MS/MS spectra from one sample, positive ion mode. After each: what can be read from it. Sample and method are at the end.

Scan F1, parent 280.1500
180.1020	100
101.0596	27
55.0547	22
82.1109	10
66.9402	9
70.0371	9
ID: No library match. No formula scored well. Small ions: 101.0596 C5H9O2+, 55.0547 C4H7+. RT 2.2 min.

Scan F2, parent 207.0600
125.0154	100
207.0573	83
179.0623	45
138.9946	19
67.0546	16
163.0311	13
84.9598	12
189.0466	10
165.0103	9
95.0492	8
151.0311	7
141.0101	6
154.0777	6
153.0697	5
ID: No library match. No formula scored well. Small ions: 95.0492 C6H7O+, 67.0546 C5H7+. RT 2.4 min.

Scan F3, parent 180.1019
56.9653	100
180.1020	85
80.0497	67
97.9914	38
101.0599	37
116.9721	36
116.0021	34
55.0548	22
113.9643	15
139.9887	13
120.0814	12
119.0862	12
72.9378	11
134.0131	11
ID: Ion formula probably C10H14NO2+. Some main peaks are unassigned, so the spectrum may be mixed. RT 2.3 min.

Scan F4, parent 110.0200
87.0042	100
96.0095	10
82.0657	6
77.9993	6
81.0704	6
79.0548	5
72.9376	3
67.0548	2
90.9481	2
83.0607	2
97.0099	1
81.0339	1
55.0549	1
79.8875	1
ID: Probably not a sample metabolite as such: magnesium adduct ion, MgC2H4N3O+. A better scan would help confirm this. (p = 0.90). RT 2.3 min.

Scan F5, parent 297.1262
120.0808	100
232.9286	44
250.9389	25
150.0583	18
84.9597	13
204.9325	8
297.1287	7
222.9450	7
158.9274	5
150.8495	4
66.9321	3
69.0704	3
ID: [M+H]+ of C14H20N2O3S; probably H-Phe-Met-OH, CSCCC(NC(=O)C(N)Cc1ccccc1)C(=O)O or a near isomer. Likely class: Carboxylic acids and derivatives. (p = 0.73). RT 2.2 min.
Ranked candidates for C14H20N2O3S [M+H]+: 0.73 H-Phe-Met-OH, CSCCC(NC(=O)C(N)Cc1ccccc1)C(=O)O | 0.27 something else
Fragment ions: m/z 120.0808 C8H10N+ | m/z 150.0583 C5H12NO2S+ | m/z 297.1287 precursor

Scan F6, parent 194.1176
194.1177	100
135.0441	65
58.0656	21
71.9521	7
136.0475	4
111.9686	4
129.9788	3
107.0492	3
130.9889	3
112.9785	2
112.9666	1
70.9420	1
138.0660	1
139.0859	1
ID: Ion C11H16NO2+, likely [M]+ of C11H16NO2; structure open. (p = 0.81). RT 2.2 min.
Ranked candidates for C11H16NO2 [M]+: 0.48 (4-carboxyphenyl)methyl-trimethylazanium, C[N+](C)(C)Cc1ccc(C(=O)O)cc1 | 0.03 (3-carboxyphenyl)methyl-trimethylazanium, C[N+](C)(C)Cc1cccc(C(=O)O)c1 | 0.49 something else
Fragment ions: m/z 58.0656 C3H8N+ | m/z 107.0492 C7H7O+ | m/z 135.0441 C8H7O2+ | m/z 194.1177 precursor

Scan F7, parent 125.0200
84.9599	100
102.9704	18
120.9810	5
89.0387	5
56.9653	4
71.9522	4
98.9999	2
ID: Reads as inorganic or metal-containing ion. (p = 0.80). RT 2.4 min.

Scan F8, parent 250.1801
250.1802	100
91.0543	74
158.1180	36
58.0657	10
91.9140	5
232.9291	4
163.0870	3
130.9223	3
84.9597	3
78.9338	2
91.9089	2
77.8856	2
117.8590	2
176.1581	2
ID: Ion C15H24NO2+, likely [M]+ of C15H24NO2; structure open. A better scan would help confirm this. (p = 0.85). RT 2.2 min.
Ranked candidates for C15H24NO2 [M]+: 0.15 C[N+](C)(CCCCCC(=O)O)Cc1ccccc1 (in silico) | 0.85 something else
Fragment ions: m/z 58.0657 C3H8N+ | m/z 91.0543 C7H7+ | m/z 158.1180 C8H16NO2+ | m/z 250.1802 precursor

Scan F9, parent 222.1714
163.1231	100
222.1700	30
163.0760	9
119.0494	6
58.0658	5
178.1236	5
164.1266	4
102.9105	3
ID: Ion C11H20N5+, likely [M+H]+ of C11H19N5; structure open. (p = 0.76). RT 2.2 min.
Fragment ions: m/z 58.0658 C3H8N+ | m/z 163.1231 C10H15N2+ | m/z 222.1700 precursor

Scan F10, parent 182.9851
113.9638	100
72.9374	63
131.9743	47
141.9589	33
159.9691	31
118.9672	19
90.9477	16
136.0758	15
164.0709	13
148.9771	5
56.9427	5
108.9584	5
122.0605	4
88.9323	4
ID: Reads as inorganic or metal-containing ion. (p = 0.80). RT 2.2 min.

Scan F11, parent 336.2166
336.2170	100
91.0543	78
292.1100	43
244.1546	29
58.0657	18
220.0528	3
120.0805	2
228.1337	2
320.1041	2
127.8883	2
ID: Ion formula probably C19H30NO4+. (p = 0.74). RT 2.4 min.
Fragment ions: m/z 58.0657 C3H8N+ | m/z 91.0543 C7H7+ | m/z 244.1546 C12H22NO4+ | m/z 336.2170 precursor

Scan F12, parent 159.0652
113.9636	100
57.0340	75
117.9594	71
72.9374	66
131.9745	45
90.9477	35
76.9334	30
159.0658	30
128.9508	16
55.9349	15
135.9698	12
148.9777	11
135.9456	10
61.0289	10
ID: Ion formula probably C7H11O4+. A better scan would help confirm this. Some main peaks are unassigned, so the spectrum may be mixed. RT 2.5 min.

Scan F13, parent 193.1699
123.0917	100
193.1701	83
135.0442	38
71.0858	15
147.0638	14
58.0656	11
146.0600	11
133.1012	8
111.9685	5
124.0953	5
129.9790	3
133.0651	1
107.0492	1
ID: Ion formula probably C12H21N2+. (p = 0.88). RT 2.3 min.
Fragment ions: m/z 58.0656 C3H8N+ | m/z 71.0858 C5H11+ | m/z 123.0917 C7H11N2+ | m/z 133.1012 C10H13+ | m/z 193.1701 precursor

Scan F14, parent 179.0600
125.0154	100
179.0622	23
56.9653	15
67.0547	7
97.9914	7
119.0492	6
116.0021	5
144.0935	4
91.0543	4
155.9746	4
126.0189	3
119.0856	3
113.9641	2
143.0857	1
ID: Ion C11H12Cl+, likely [M+H]+ of C11H11Cl; structure open. Likely class: Benzene and substituted derivatives. (p = 0.80). RT 2.4 min.
Fragment ions: m/z 67.0547 C5H7+ | m/z 125.0154 C7H6Cl+ | m/z 179.0622 precursor

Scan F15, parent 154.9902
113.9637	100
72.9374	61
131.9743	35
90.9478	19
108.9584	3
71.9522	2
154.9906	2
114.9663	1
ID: Reads as inorganic or metal-containing ion. (p = 0.80). RT 2.2 min.

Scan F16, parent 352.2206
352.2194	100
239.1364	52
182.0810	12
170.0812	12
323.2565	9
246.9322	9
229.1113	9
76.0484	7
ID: Ion formula probably C16H31N3NaO4+. (p = 0.64). RT 2.5 min.
Fragment ions: m/z 170.0812 C8H12NO3+ | m/z 182.0810 C9H12NO3+ | m/z 239.1364 C10H20N2NaO3+ | m/z 352.2194 precursor

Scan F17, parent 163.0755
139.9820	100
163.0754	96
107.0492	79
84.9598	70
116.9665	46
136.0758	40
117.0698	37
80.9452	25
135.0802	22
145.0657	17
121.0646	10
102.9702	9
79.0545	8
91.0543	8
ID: The ion is C10H11O2+. Some main peaks are unassigned, so the spectrum may be mixed. RT 2.2 min.

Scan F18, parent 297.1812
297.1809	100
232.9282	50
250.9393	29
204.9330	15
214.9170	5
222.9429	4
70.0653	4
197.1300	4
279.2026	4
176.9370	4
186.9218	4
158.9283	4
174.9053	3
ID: Reads as inorganic or metal-containing ion. (p = 0.80). RT 2.4 min.

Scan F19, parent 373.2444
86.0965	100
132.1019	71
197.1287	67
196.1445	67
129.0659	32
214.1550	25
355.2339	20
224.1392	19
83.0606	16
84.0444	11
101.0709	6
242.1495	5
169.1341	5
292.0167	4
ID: [M+H]+ of C17H32N4O5; a weak lead is Gln-Leu-Ile, CCC(C)C(NC(=O)C(CC(C)C)NC(=O)C(N)CCC(N)=O)C(=O)O or something close to it. (p = 0.52). RT 2.5 min.
Ranked candidates for C17H32N4O5 [M+H]+: 0.08 Gln-Ile-Leu, CCC(C)C(NC(=O)C(N)CCC(N)=O)C(=O)NC(CC(C)C)C(=O)O | 0.05 Gln-Leu-Ile, CCC(C)C(NC(=O)C(CC(C)C)NC(=O)C(N)CCC(N)=O)C(=O)O | 0.05 Gln-Leu-Leu, CC(C)CC(NC(=O)C(CC(C)C)NC(=O)C(N)CCC(N)=O)C(=O)O | 0.82 something else
Fragment ions: m/z 83.0606 C4H7N2+ | m/z 84.0444 C4H6NO+ | m/z 86.0965 C5H12N+ | m/z 101.0709 C4H9N2O+ | m/z 129.0659 C5H9N2O2+ | m/z 132.1019 C6H14NO2+ | m/z 169.1341 C9H17N2O+ | m/z 196.1445 C10H18N3O+ | m/z 197.1287 C10H17N2O2+ | m/z 214.1550 C10H20N3O2+ | m/z 224.1392 C11H18N3O2+ | m/z 242.1495 C11H20N3O3+ | m/z 355.2339 C17H31N4O4+

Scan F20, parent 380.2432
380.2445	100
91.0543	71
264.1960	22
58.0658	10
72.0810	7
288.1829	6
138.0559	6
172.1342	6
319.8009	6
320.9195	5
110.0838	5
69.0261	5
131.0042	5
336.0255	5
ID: The ion is C21H34NO5+. A better scan would help confirm this. (p = 0.92). RT 2.5 min.
Fragment ions: m/z 58.0658 C3H8N+ | m/z 72.0810 C4H10N+ | m/z 91.0543 C7H7+ | m/z 138.0559 C7H8NO2+ | m/z 172.1342 C9H18NO2+ | m/z 264.1960 C16H26NO2+ | m/z 380.2445 precursor

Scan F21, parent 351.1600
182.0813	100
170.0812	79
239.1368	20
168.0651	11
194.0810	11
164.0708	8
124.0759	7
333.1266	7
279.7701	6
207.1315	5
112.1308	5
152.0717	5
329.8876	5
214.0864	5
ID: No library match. No formula scored well. Small ions: 170.0812 C8H12NO3+, 124.0759 C7H10NO+. RT 2.5 min.

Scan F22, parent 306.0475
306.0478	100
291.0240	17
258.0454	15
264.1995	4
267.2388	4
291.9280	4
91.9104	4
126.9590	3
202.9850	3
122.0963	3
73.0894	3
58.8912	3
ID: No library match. No formula scored well. Mass differences fit CH4S to 258.0454. RT 2.3 min.

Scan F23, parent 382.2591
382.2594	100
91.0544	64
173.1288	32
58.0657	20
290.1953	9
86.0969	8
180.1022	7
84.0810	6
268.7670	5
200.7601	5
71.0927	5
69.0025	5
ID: Ion formula probably C21H36NO5+. A better scan would help confirm this. (p = 0.75). RT 2.2 min.
Fragment ions: m/z 58.0657 C3H8N+ | m/z 84.0810 C5H10N+ | m/z 86.0969 C5H12N+ | m/z 91.0544 C7H7+ | m/z 180.1022 C10H14NO2+ | m/z 290.1953 C14H28NO5+ | m/z 382.2594 precursor

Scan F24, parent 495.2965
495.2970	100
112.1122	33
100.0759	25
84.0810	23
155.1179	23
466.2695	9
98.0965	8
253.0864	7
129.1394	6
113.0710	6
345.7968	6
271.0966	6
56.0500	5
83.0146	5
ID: Ion C28H39N4O4+, likely [M+H]+ of C28H38N4O4; structure open. (p = 0.90). RT 2.5 min.
Ranked candidates for C28H38N4O4 [M+H]+: 0.13 O=C1CC2NCCCNCCCCN(CCCN1)C(=O)CCc1ccc(O)c(c1)Oc1ccc2cc1 (in silico) | 0.03 O=C1CC(c2ccc(O)cc2)NCCCNCCCCN(C(=O)C=Cc2ccc(O)cc2)CCCN1 | 0.84 something else
Fragment ions: m/z 56.0500 C3H6N+ | m/z 84.0810 C5H10N+ | m/z 98.0965 C6H12N+ | m/z 100.0759 C5H10NO+ | m/z 112.1122 C7H14N+ | m/z 113.0710 C5H9N2O+ | m/z 129.1394 C7H17N2+ | m/z 155.1179 C8H15N2O+ | m/z 253.0864 C16H13O3+ | m/z 271.0966 C16H15O4+ | m/z 466.2695 C27H36N3O4+ | m/z 495.2970 precursor

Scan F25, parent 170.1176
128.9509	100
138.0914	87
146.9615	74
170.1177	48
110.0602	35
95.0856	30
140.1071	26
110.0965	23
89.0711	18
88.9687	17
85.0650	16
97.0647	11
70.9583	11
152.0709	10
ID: Ion C9H16NO2+, likely [M+H]+ of C9H15NO2; structure open. (p = 0.75). RT 2.2 min.
Fragment ions: m/z 85.0650 C5H9O+ | m/z 95.0856 C7H11+ | m/z 97.0647 C6H9O+ | m/z 110.0602 C6H8NO+ | m/z 110.0965 C7H12N+ | m/z 138.0914 C8H12NO+ | m/z 140.1071 C8H14NO+ | m/z 170.1177 precursor

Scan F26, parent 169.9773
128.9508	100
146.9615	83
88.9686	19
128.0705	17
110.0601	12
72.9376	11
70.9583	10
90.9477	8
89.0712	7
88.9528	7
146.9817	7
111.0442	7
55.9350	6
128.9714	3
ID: Reads as inorganic or metal-containing ion. (p = 0.80). RT 2.4 min.

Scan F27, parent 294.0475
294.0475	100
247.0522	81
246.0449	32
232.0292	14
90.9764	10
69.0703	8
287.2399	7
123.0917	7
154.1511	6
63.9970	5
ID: Ion formula probably C11H12N5OS2+. A better scan would help confirm this. (p = 0.79). RT 2.3 min.
Ranked candidates for C11H11N5OS2 [M+H]+: 0.24 CSc1csc(Cc2nc3nc(N)[nH]c(=O)c3[nH]2)c1 | 0.76 something else
Fragment ions: m/z 69.0703 C5H9+ | m/z 232.0292 C9H6N5OS+ | m/z 246.0449 C10H8N5OS+ | m/z 247.0522 C10H9N5OS+• | m/z 294.0475 precursor

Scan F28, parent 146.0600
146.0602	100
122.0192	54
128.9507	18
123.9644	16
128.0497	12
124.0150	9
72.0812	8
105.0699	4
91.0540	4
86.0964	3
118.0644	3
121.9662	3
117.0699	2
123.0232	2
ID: The ion is C9H8NO+. RT 2.3 min.

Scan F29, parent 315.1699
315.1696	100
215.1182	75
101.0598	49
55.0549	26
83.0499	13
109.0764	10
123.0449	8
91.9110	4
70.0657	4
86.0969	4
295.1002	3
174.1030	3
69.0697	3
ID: Ion formula probably C18H23N2O3+. (p = 0.70). RT 2.4 min.
Fragment ions: m/z 55.0549 C4H7+ | m/z 70.0657 C4H8N+ | m/z 83.0499 C5H7O+ | m/z 86.0969 C5H12N+ | m/z 101.0598 C5H9O2+ | m/z 109.0764 C6H9N2+ | m/z 123.0449 C7H7O2+ | m/z 215.1182 C13H15N2O+ | m/z 315.1696 precursor

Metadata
Organism or sample type: Rattus norvegicus
Mass spectrometer: Q Exactive
Study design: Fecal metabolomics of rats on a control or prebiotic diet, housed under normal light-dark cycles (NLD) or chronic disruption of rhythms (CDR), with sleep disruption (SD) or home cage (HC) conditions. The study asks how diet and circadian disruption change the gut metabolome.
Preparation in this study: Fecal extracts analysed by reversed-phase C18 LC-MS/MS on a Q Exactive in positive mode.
Setting: chronic disruption of rhythms
Treatment: control diet
Material: feces
Study: ONR Primary - Rat - fecal
